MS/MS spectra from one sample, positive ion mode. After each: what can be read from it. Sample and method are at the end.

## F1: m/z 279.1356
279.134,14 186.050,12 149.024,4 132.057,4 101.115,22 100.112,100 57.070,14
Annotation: Small ions: 100.112 C6H14N+, 57.070 C4H9+. Retention time: 0.8 min.

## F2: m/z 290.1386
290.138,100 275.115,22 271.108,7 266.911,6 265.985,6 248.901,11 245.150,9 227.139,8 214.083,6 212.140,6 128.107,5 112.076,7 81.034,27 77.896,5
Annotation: Ion C16H20NO4+, likely [M+H]+ of C16H19NO4; structure open. Retention time: 1.0 min.

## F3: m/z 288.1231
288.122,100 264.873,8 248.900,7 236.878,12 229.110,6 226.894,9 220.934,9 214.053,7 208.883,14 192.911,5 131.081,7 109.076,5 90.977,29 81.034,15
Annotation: Ion formula probably C16H18NO4+. A better scan would help confirm this. Retention time: 0.8 min.

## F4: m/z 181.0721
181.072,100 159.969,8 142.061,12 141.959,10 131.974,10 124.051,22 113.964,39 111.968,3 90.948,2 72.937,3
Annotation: The ion is C7H9N4O2+. Retention time: 1.0 min.

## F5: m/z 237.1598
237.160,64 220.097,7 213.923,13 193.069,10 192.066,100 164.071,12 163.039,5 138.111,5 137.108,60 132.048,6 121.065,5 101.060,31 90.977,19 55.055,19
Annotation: The ion is C13H21N2O2+. A better scan would help confirm this. Retention time: 0.8 min.

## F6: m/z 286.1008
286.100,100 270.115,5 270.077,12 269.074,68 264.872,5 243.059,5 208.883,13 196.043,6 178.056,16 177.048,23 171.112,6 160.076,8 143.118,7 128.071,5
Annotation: Ion formula probably C15H16N3OS+. Estimated probability 0.51. Retention time: 0.9 min.
Structure candidates for C15H15N3OS [M+H]+, most likely first: O=C1NC(c2cccnc2)Nc2sc3c(c21)CCCC3 0.14; CCc1nc2scc(-c3ccc(C)cc3)c2c(=O)n1N 0.03; none of these 0.83
Annotated peaks: m/z 160.076 C10H10NO+; m/z 177.048 C9H9N2S+; m/z 178.056 C9H10N2S+•; m/z 243.059 C13H11N2OS+; m/z 269.074 C15H13N2OS+; m/z 286.100 C15H16N3OS+ (precursor)

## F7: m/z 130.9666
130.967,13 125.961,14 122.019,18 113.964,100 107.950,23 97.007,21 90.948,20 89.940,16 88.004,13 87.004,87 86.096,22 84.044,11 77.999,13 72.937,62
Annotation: Probably not a sample metabolite as such: iron adduct ion, FeC2H5NO2+. Estimated probability 0.97. Retention time: 0.9 min.

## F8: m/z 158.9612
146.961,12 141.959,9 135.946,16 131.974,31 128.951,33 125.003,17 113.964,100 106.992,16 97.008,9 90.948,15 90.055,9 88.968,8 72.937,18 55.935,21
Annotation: Reads as inorganic or metal-containing ion. Estimated probability 0.80. Retention time: 0.7 min.

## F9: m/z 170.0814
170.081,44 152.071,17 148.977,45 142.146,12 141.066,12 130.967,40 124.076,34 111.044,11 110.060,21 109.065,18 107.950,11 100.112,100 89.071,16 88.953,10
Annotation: Ion C8H12NO3+, likely [M+H]+ of C8H11NO3; structure open. Some main peaks are unassigned, so the spectrum may be mixed. Retention time: 0.8 min.

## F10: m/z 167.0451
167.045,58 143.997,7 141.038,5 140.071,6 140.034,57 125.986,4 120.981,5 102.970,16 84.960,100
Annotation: The ion is C7H7N2O3+. A better scan would help confirm this. Retention time: 0.8 min.

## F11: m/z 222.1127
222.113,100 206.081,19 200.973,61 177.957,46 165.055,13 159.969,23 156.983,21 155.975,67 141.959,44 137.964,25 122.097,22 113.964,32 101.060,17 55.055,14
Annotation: Ion formula probably C12H16NO3+. Retention time: 0.9 min.

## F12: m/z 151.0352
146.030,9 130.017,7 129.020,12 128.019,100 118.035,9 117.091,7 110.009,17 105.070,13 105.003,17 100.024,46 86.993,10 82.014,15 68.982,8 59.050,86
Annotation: Probably not a sample metabolite as such: magnesium adduct ion, MgC5H7N2O2+. A better scan would help confirm this. Estimated probability 0.77. Retention time: 0.7 min.

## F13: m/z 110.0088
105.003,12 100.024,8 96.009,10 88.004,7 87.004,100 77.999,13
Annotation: Probably not a sample metabolite as such: magnesium adduct ion, MgC3H4NO2+. Estimated probability 0.94. Retention time: 0.7 min.

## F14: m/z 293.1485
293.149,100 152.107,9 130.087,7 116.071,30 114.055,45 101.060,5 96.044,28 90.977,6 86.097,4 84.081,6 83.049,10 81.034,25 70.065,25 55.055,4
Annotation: Small ions: 152.107 C9H14NO+, 130.087 C6H12NO2+, 116.071 C5H10NO2+, 114.055 C5H8NO2+, 101.060 C5H9O2+, 96.044 C5H6NO+, 86.097 C5H12N+, 84.081 C5H10N+, 83.049 C5H7O+, 81.034 C5H5O+, 70.065 C4H8N+, 55.055 C4H7+. Tentative formulas, best first: C15H21N2O4+ 0.11. Retention time: 0.8 min.

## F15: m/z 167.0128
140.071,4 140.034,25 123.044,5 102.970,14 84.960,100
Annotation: Probably not a sample metabolite as such: calcium adduct ion, CaC5H7N2O2+. Estimated probability 0.86. Retention time: 0.8 min.

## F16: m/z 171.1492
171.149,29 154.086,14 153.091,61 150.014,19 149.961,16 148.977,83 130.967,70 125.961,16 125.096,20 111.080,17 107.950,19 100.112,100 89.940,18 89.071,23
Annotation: Ion formula probably C9H19N2O+. Some main peaks are unassigned, so the spectrum may be mixed. Retention time: 1.0 min.

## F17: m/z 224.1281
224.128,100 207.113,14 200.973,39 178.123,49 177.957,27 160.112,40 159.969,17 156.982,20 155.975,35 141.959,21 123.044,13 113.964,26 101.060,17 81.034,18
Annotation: The ion is C12H18NO3+. Retention time: 0.8 min.

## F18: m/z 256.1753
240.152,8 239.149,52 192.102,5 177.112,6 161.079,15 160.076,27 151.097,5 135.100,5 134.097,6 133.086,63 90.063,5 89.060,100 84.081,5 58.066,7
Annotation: Tentatively pentaethylene glycol, OCCOCCOCCOCCOCCO (C10H22O6, [M+NH4]+). Estimated probability 0.54. Retention time: 1.0 min.
Structure candidates for C10H22O6 [M+NH4]+, most likely first: pentaethylene glycol, OCCOCCOCCOCCOCCO 0.54; none of these 0.46
Annotated peaks: m/z 89.060 C4H9O2+; m/z 133.086 C6H13O3+; m/z 151.097 C6H15O4+; m/z 177.112 C8H17O4+; m/z 239.149 C10H23O6+

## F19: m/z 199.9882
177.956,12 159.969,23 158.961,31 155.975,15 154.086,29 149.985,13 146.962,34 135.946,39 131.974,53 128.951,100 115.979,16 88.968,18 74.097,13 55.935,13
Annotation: Reads as inorganic or metal-containing ion. Estimated probability 0.80. Retention time: 1.0 min.

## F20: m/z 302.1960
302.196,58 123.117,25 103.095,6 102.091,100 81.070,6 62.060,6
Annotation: Tentatively CC1(C)CC(OC(=O)CCC(=O)O)CC(C)(C)N1CCO (C15H27NO5, [M+H]+). Estimated probability 0.66. Retention time: 0.7 min.
Structure candidates for C15H27NO5 [M+H]+, most likely first: CC1(C)CC(OC(=O)CCC(=O)O)CC(C)(C)N1CCO 0.66; CC1(C)CC(O)CC(C)(C)N1CCOC(=O)CCC(=O)O 0.05; CCON1C(C)(C)CC(OC(=O)CCC(=O)O)CC1(C)C 0.04; CC(O)N1C(C)(C)CC(OC(=O)CCC(=O)O)CC1(C)C 0.03; none of these 0.22
Annotated peaks: m/z 62.060 C2H8NO+; m/z 81.070 C6H9+; m/z 102.091 C5H12NO+; m/z 123.117 C9H15+; m/z 302.196 C15H28NO5+ (precursor)

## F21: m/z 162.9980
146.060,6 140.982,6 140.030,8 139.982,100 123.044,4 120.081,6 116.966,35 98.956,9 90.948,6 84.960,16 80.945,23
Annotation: Reads as inorganic or metal-containing ion. Estimated probability 0.80. Retention time: 0.7 min.

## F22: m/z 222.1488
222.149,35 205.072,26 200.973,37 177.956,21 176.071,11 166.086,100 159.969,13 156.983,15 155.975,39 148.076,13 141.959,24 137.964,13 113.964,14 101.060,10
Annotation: The ion is C13H20NO2+. Some main peaks are unassigned, so the spectrum may be mixed. Retention time: 0.9 min.

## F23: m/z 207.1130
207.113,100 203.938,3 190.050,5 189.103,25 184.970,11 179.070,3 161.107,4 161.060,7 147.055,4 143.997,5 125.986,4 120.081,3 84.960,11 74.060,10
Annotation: Ion formula probably C11H15N2O2+. Estimated probability 0.79. Retention time: 0.7 min.
Annotated peaks: m/z 74.060 C3H8NO+; m/z 120.081 C8H10N+; m/z 147.055 C8H7N2O+; m/z 161.060 C10H9O2+; m/z 161.107 C10H13N2+; m/z 189.103 C11H13N2O+; m/z 207.113 C11H15N2O2+ (precursor)

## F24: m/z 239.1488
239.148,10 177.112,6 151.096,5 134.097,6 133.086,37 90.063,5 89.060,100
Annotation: [M+H]+ of C10H22O6, probably pentaethylene glycol, OCCOCCOCCOCCOCCO. Class: Organooxygen compounds. Estimated probability 0.87. Retention time: 1.0 min.
Structure candidates for C10H22O6 [M+H]+, most likely first: pentaethylene glycol, OCCOCCOCCOCCOCCO 0.87; none of these 0.13
Annotated peaks: m/z 89.060 C4H9O2+ (*CCOCCO); m/z 133.086 C6H13O3+ (*CCOCCOCCO); m/z 151.096 C6H15O4+ (*OCCOCCOCCO); m/z 177.112 C8H17O4+ (*CCOCCOCCOCCO); m/z 239.148 C10H23O6+ (precursor)

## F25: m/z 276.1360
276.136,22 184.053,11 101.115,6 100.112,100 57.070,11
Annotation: Tentative formulas, best first: C12H23NO4P+ 0.63. Assuming C12H23NO4P+: main product ions: 100.112 C6H14N+, 57.070 C4H9+. Retention time: 0.8 min.

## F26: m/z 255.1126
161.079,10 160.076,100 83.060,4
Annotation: Tentative formulas, best first: C15H15N2O2+ 0.70. The first would be C15H14N2O2 as [M+H]+. Assuming C15H15N2O2+: peaks explained: 160.076 C10H10NO+, 83.060 C4H7N2+. Retention time: 0.9 min.

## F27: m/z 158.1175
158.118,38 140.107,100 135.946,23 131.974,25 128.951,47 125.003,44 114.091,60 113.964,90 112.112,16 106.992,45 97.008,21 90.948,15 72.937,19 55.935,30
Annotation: The ion is C8H16NO2+. Some main peaks are unassigned, so the spectrum may be mixed. Retention time: 1.0 min.

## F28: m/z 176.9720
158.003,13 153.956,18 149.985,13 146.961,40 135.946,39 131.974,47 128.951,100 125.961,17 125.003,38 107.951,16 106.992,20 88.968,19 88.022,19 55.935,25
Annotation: Reads as inorganic or metal-containing ion. Estimated probability 0.80. Retention time: 0.7 min.

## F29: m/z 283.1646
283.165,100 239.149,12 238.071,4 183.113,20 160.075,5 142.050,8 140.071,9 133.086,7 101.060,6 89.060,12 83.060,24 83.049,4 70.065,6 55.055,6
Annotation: Ion formula probably C14H23N2O4+. This ion alone may not settle the call. Estimated probability 0.50. Retention time: 1.0 min.
Annotated peaks: m/z 55.055 C4H7+; m/z 70.065 C4H8N+; m/z 83.049 C5H7O+; m/z 83.060 C4H7N2+; m/z 101.060 C5H9O2+; m/z 140.071 C7H10NO2+; m/z 142.050 C6H8NO3+; m/z 183.113 C9H15N2O2+; m/z 283.165 C14H23N2O4+ (precursor)

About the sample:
Species: Homo sapiens
Mass spectrometer: Q Exactive
Clinical group: schizophrenia
Material: stool
Method: positive mode, Q Exactive
Data set: Schizophrenia and aging study
